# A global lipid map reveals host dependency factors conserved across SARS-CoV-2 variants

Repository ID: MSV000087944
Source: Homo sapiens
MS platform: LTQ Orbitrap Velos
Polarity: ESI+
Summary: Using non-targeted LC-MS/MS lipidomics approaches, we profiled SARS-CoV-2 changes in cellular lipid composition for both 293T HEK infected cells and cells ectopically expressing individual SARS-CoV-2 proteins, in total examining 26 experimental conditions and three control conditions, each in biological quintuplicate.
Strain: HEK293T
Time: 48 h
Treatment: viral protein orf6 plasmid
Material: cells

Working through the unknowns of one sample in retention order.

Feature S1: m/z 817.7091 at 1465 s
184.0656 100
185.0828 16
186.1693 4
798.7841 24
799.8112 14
Tentatively the lipid SM 42:1;O2 (C47H95N2O6P, [M+H]+). The selected precursor is its M+2 isotope peak.

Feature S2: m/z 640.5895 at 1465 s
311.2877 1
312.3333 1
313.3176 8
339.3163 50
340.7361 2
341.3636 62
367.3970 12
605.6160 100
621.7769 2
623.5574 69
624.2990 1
Tentative composition C39H78NO5+.

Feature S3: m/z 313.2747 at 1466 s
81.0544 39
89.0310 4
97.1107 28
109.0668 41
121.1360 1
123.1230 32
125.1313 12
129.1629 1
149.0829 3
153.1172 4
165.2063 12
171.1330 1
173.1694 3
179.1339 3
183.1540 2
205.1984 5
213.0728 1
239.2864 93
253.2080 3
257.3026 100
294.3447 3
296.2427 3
Tentative composition C19H37O3+. This scan alone may not settle the call. Much of the strong signal is not assigned to this ion.

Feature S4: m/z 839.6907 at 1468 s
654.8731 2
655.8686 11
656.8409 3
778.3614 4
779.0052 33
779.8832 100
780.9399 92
The ion is C47H95N2NaO6P+. The selected precursor is its M+2 isotope peak.

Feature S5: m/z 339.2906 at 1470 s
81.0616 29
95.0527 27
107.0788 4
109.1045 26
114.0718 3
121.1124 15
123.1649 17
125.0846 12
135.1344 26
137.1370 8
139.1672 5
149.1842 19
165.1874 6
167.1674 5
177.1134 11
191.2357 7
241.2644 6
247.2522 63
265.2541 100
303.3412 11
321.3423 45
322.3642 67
Ion C21H39O3+, likely [M+H]+ of C21H38O3; structure open. Much of the strong signal is not assigned to this ion.

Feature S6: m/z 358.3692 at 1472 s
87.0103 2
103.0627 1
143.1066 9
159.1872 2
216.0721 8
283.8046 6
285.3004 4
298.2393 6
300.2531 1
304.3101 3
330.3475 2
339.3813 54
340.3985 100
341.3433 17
The ion is C22H48NO2+. Much of the strong signal is not assigned to this ion.

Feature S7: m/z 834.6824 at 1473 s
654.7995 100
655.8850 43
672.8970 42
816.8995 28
The ion is C48H93NNaO8+. Another ion of the same compound would help confirm this.

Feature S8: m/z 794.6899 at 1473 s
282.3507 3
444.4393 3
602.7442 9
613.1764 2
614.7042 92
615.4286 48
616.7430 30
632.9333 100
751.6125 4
The ion is C48H92NO7+. This scan alone may not settle the call. Much of the strong signal is not assigned to this ion.

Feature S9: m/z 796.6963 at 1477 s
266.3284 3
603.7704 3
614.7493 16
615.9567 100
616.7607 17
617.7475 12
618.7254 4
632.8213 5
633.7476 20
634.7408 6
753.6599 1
Tentative composition C48H92NO7+. The selected precursor is its M+2 isotope peak.

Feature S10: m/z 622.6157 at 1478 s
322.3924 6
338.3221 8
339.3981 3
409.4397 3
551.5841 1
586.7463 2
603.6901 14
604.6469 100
Tentative composition C40H80NO3+. Much of the strong signal is not assigned to this ion.

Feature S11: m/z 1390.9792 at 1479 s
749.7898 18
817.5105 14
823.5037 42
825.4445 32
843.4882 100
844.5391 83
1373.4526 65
Tentative composition C75H142NO17P2+. This scan alone may not settle the call.

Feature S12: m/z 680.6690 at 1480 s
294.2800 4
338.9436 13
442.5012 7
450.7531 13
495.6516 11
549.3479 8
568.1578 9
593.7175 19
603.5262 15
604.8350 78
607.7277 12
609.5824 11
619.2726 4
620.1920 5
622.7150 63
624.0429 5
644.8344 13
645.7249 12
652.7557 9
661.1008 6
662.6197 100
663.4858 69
Likely inorganic or metal-containing ion.

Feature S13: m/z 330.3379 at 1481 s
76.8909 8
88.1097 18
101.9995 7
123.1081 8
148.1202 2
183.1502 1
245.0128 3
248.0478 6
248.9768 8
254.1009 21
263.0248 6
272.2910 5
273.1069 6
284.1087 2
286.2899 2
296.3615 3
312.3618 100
Tentative composition C20H44NO2+. Much of the strong signal is not assigned to this ion.

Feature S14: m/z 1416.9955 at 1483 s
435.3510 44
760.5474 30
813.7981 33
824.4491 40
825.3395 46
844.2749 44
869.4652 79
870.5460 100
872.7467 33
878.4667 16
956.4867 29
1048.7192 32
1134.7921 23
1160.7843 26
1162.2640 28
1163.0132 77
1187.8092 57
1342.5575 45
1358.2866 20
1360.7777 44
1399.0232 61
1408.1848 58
Tentative composition C77H144NO17P2+. Much of the strong signal is not assigned to this ion.

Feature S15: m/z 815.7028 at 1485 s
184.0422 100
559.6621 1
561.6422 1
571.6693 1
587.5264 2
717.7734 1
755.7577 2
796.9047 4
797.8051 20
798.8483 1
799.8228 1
Tentative composition C47H96N2O6P+. This scan alone may not settle the call.

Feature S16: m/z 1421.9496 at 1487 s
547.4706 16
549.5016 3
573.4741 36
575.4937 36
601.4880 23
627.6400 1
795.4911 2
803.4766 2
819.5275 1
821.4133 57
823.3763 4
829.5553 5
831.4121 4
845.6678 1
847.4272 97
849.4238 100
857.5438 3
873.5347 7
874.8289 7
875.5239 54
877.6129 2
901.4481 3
Tentative composition C77H140NaO17P2+. Another ion of the same compound would help confirm this. Much of the strong signal is not assigned to this ion.

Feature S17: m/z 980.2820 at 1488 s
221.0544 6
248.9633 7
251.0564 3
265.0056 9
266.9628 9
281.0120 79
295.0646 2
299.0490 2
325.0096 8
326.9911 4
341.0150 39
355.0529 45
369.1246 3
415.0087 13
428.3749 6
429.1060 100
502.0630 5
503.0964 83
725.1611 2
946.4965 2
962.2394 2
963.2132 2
Likely siloxane background ion. This scan alone may not settle the call.

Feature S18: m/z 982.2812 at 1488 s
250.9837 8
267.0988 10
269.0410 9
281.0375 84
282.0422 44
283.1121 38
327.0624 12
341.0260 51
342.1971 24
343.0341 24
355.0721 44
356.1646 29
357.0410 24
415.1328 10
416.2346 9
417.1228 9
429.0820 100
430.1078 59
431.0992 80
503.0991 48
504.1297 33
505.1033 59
Likely siloxane background ion. This scan alone may not settle the call.

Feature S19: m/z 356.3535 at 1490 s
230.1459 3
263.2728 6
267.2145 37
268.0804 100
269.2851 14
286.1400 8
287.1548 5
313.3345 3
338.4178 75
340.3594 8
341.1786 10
The ion is C22H46NO2+. Much of the strong signal is not assigned to this ion.

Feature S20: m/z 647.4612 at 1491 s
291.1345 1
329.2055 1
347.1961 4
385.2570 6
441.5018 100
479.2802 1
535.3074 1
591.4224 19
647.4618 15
The ion is C42H64O3P+. This scan alone may not settle the call. Much of the strong signal is not assigned to this ion.

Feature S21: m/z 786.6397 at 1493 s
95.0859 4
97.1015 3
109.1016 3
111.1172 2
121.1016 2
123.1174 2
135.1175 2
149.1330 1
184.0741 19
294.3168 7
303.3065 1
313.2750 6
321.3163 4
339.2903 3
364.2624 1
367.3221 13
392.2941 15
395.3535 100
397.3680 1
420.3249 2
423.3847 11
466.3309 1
Tentatively the lipid PE O-40:2 (C45H88NO7P, [M+H]+).
Peaks: m/z 184.0741 C5H15NO4P+; m/z 294.3168 C20H40N+; m/z 313.2750 C19H37O3+; m/z 321.3163 C22H41O+; m/z 367.3221 C23H43O3+; m/z 392.2941 C20H43NO4P+; m/z 395.3535 C25H47O3+; m/z 423.3847 C27H51O3+

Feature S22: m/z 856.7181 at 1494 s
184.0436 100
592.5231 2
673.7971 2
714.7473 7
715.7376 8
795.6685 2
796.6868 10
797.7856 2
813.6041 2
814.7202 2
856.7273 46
Tentative composition C50H99NO7P+. This scan alone may not settle the call.
